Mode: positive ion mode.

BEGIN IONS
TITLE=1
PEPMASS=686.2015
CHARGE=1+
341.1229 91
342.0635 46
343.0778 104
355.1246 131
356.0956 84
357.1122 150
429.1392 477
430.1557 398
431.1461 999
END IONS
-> Likely siloxane background ion. A better scan would help confirm this. It comes off at 3671 s.

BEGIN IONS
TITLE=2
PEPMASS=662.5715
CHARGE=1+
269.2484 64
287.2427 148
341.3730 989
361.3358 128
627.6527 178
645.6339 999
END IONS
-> Best ion formula, uncertain: C41H76NO5+. Some main peaks are unassigned, so the spectrum may be mixed. It comes off at 3697 s.

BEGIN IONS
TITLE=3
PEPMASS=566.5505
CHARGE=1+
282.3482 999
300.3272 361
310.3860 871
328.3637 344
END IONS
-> Best ion formula, uncertain: C36H72NO3+. Some main peaks are unassigned, so the spectrum may be mixed. It comes off at 3697 s.

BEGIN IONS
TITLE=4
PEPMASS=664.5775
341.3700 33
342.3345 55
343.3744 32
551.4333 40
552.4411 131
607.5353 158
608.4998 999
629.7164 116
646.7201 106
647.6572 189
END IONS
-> Best ion formula, uncertain: C41H76NO5+. What was isolated is the M+2 isotope of that ion. It comes off at 3712 s.

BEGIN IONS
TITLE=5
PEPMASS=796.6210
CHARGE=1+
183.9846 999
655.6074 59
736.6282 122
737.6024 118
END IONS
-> Best ion formula, uncertain: C46H87NO7P+. A better scan would help confirm this. Some main peaks are unassigned, so the spectrum may be mixed. It comes off at 3727 s.

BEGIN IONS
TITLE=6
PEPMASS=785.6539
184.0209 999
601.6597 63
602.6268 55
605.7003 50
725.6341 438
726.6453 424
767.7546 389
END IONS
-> Best ion formula, uncertain: C45H90N2O6P+. Some main peaks are unassigned, so the spectrum may be mixed. It comes off at 3672 s.

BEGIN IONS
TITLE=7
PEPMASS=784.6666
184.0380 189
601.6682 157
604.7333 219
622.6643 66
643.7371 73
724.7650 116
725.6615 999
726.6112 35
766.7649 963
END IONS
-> Composition C46H90NO8+; not identified further. A better scan would help confirm this. It comes off at 3677 s.

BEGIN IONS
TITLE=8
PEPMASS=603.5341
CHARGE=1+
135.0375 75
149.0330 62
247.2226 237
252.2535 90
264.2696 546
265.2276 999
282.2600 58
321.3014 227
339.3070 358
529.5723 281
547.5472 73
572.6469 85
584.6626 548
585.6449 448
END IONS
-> Best ion formula, uncertain: C39H71O4+. Some main peaks are unassigned, so the spectrum may be mixed. It comes off at 3692 s.

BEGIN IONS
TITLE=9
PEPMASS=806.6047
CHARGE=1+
294.3138 39
361.3135 31
392.3315 999 C28H42N+
415.3564 376 C28H47O2+
420.3690 76
446.3792 219
665.7004 122
747.6143 47
788.6996 156
END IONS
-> Composition C47H85NO7P+; not identified further. Class: Glycerophospholipids. A better scan would help confirm this. It comes off at 3716 s.

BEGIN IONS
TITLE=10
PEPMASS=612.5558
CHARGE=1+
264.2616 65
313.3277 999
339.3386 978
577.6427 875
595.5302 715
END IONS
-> Best ion formula, uncertain: C37H74NO5+. A better scan would help confirm this. Some main peaks are unassigned, so the spectrum may be mixed. It comes off at 3667 s.

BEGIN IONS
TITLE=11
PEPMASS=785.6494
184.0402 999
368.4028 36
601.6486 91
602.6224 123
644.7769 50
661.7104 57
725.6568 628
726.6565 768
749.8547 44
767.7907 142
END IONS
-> Best ion formula, uncertain: C45H90N2O6P+. A better scan would help confirm this. It comes off at 3741 s.

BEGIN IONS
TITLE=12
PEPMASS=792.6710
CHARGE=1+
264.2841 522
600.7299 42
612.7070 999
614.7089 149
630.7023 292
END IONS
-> Composition C48H90NO7+; not identified further. A better scan would help confirm this. Some main peaks are unassigned, so the spectrum may be mixed. It comes off at 3673 s.

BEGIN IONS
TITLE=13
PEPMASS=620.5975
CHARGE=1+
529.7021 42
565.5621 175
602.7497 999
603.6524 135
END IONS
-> Likely inorganic or metal-containing ion. It comes off at 3711 s.

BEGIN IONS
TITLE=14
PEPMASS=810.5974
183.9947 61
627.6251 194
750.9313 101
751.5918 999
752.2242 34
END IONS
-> Best ion formula, uncertain: C46H85NO8P+. It comes off at 3695 s.

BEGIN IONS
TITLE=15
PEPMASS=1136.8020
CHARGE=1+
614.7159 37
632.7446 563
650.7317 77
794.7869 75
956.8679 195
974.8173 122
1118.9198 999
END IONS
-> Best ion formula, uncertain: C60H114NO18+. Another ion of the same compound would help confirm this. Some main peaks are unassigned, so the spectrum may be mixed. It comes off at 3690 s.

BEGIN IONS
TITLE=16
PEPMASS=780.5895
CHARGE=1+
361.3707 247
389.4272 164
392.3721 446
420.4189 999 C28H54NO+
639.6580 57
762.7282 171
END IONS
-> A weak lead: PE 40:3, C45H84NO8P, [M+H-H2O]+. It comes off at 3714 s.

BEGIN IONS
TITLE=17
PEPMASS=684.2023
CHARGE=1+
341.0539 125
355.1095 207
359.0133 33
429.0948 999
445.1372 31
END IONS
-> Likely siloxane background ion. A better scan would help confirm this. It comes off at 3667 s.

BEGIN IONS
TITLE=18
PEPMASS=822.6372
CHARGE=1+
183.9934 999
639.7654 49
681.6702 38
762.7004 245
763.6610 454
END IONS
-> Best ion formula, uncertain: C48H89NO7P+. It comes off at 3733 s.

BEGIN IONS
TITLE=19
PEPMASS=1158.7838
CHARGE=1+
527.1586 5
996.7319 111 C54H103NNaO13+
997.7351 45
1158.7843 999 C60H113NNaO18+ (precursor)
END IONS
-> [M+Na]+ of C60H113NO18; a weak lead is CCCCCCCCCCCCCC=CC(O)C(COC1OC(CO)C(O)C(OC2OC(CO)C(O)C(O)C2O)C1OC1OC(CO)C(O)C(O)C1O)NC(=O)CCCCCCCCCCCCCCCCCCCCCCC or something close to it. Class: Sphingolipids. It comes off at 3692 s.
Candidates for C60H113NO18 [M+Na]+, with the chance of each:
- CCCCCCCCCCCCCC=CC(O)C(COC1OC(CO)C(O)C(OC2OC(CO)C(O)C(O)C2O)C1OC1OC(CO)C(O)C(O)C1O)NC(=O)CCCCCCCCCCCCCCCCCCCCCCC (0.33)
- CCCCCCCCCCCCCC=CC(O)C(COC1OC(COC2OC(CO)C(OC3OC(CO)C(O)C(O)C3O)C(O)C2O)C(O)C(O)C1O)NC(=O)CCCCCCCCCCCCCCCCCCCCCCC (0.09)
- CCCCCCCCCCCCCC=CC(O)C(COC1OC(CO)C(OC2OC(CO)C(OC3OC(CO)C(O)C(O)C3O)C(O)C2O)C(O)C1O)NC(=O)CCCCCCCCCCCCCCCCCCCCCCC (0.07)
- iGb3Cer d18:1/24:0, CCCCCCCCCCCCCC=CC(O)C(COC1OC(CO)C(OC2OC(CO)C(O)C(OC3OC(CO)C(O)C(O)C3O)C2O)C(O)C1O)NC(=O)CCCCCCCCCCCCCCCCCCCCCCC (0.05)
- not listed (0.46)

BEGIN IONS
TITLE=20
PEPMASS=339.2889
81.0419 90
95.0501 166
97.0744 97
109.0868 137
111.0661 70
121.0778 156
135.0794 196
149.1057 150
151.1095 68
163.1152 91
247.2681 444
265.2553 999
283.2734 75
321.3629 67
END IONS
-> Composition C21H39O3+; not identified further. A better scan would help confirm this. Some main peaks are unassigned, so the spectrum may be mixed. It comes off at 3678 s.

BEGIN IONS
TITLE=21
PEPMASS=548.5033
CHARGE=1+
95.0853 385 C7H11+
97.1005 301 C7H13+
107.0490 999 C7H7O+
114.0924 189
121.1007 242 C9H13+
123.1169 269 C9H15+
135.1149 215
149.0595 619 C9H9O2+
185.8022 213
216.1639 198
264.2689 599 C18H34N+
282.2816 242
306.1439 298
310.3064 244
END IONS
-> Best ion formula, uncertain: C35H66NO3+. It comes off at 3734 s.
Candidates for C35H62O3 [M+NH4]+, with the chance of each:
- Epoxymurin-A, CCCCCCCCCCCCC=CCCC1OC1CCCCCCCCCCCCC1=CC(C)OC1=O (0.09)
- not listed (0.91)

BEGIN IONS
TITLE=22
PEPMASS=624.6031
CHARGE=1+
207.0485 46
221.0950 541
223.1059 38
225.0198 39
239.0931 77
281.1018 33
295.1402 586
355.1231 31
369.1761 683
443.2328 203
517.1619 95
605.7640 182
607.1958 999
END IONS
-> Likely siloxane background ion. A better scan would help confirm this. It comes off at 3699 s.

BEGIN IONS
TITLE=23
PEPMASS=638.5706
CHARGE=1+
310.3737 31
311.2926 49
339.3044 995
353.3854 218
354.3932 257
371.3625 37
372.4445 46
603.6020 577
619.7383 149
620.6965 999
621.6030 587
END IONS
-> Best ion formula, uncertain: C39H76NO5+. A better scan would help confirm this. Some main peaks are unassigned, so the spectrum may be mixed. It comes off at 3687 s.

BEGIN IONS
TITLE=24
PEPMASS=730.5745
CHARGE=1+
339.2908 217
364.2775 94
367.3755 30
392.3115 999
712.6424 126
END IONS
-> Best ion formula, uncertain: C41H81NO7P+. A better scan would help confirm this. It comes off at 3676 s.

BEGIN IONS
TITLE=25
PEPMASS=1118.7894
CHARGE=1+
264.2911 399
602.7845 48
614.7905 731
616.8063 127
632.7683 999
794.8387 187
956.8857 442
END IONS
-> Composition C60H112NO17+; not identified further. A better scan would help confirm this. Some main peaks are unassigned, so the spectrum may be mixed. It comes off at 3700 s.

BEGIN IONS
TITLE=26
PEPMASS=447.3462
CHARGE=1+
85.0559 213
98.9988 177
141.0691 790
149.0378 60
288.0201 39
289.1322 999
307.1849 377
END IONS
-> Best ion formula, uncertain: C28H47O4+. A better scan would help confirm this. Some main peaks are unassigned, so the spectrum may be mixed. It comes off at 3745 s.

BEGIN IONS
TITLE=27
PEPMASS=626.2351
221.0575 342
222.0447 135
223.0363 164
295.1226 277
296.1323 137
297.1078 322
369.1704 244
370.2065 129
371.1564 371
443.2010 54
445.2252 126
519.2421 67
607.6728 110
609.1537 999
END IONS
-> Likely siloxane background ion. A better scan would help confirm this. It comes off at 3709 s.

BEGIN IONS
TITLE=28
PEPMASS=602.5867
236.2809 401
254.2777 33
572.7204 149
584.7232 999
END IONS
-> Composition C40H76NO2+; not identified further. A better scan would help confirm this. Some main peaks are unassigned, so the spectrum may be mixed. It comes off at 3704 s.

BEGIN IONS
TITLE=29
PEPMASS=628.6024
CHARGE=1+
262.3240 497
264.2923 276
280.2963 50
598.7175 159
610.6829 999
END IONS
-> Composition C42H78NO2+; not identified further. A better scan would help confirm this. Some main peaks are unassigned, so the spectrum may be mixed. It comes off at 3722 s.

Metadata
Organism: Homo sapiens
Instrument: LTQ Orbitrap Velos
This injection: time: 48 h; material: primary lung fibroblasts; treatment: mock infection (no virus); method: lipidomics LC-MS/MS, positive mode, HSS T3, LTQ Orbitrap Velos
Title: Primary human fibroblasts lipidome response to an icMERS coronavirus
